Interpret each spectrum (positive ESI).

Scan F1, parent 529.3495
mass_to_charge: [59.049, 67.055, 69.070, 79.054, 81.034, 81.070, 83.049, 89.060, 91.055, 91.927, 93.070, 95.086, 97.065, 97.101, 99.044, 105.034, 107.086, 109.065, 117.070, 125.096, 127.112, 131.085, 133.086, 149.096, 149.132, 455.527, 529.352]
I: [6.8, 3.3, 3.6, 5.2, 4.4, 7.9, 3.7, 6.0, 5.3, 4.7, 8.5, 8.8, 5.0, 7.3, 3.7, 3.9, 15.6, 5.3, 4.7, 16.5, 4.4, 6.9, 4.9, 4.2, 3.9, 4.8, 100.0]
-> Small ions: 131.085 C10H11+, 125.096 C8H13O+, 107.086 C8H11+, 97.101 C7H13+, 95.086 C7H11+, 93.070 C7H9+, 81.070 C6H9+, 59.049 C3H7O+. No formula scored well. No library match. tR 4.9 min.

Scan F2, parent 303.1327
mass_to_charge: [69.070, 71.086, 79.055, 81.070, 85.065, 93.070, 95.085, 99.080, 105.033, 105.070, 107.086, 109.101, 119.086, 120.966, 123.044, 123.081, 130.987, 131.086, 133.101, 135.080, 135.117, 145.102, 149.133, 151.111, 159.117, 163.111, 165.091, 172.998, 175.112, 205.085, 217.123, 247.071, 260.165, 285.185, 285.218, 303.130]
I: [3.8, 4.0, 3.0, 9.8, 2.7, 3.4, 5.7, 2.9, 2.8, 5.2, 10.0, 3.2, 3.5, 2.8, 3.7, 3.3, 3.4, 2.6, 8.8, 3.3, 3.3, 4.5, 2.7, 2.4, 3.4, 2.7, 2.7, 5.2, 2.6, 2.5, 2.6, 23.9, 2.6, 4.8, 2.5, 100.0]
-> Neutral losses: C4H8 to 247.071. Small ions: 145.102 C11H13+, 133.101 C10H13+, 107.086 C8H11+, 105.070 C8H9+, 95.085 C7H11+, 81.070 C6H9+, 71.086 C5H11+, 69.070 C5H9+. Ranked ion formulas (unconfirmed): C16H19N2O4+, score 0.16. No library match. tR 5.0 min.

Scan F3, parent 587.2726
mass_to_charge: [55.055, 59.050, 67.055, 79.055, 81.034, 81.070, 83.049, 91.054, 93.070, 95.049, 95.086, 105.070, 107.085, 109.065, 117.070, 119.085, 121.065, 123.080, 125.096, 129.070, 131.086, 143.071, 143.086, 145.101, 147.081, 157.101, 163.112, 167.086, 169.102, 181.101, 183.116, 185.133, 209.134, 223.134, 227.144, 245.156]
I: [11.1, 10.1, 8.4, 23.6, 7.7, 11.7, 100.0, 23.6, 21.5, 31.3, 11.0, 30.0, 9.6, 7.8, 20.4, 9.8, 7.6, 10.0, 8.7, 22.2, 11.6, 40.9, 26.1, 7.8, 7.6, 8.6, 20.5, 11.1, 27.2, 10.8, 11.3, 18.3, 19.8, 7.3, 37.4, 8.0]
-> Best ion formula, uncertain: C28H43O13+. tR 5.0 min.

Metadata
Instrument: Q Exactive
Method: C18 RP-UHPLC Q Exactive positive
Run type: blank
Project: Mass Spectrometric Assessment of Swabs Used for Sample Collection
